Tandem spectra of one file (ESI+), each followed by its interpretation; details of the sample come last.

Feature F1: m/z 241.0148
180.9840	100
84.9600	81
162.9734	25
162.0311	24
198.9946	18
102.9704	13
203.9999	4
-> Reads as inorganic or metal-containing ion. Confidence 0.80. RT = 320 s

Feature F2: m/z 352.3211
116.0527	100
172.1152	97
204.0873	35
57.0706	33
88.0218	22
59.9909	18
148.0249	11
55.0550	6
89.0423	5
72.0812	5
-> By mass alone: 57.0706 C4H9+, 55.0550 C4H7+. Formula: undetermined. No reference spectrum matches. RT = 336 s

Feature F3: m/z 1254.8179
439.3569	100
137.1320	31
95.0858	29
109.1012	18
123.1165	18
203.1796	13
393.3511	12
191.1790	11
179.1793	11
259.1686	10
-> By mass alone: 137.1320 C10H17+, 123.1165 C9H15+, 109.1012 C8H13+, 95.0858 C7H11+. Formula: undetermined. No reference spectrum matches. RT = 338 s

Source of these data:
Acquired on: LTQ Orbitrap
Study design: Pure natural compounds isolated from plants by a company were analysed by LC-MS/MS for spectral library building. There is no comparative experimental design.
Sample metadata: material: pure plant-derived natural compound; method: pos ionization mode, LTQ Orbitrap; run type: standard
Dataset: MSMS-Chooser-[PF017796-01]
Repository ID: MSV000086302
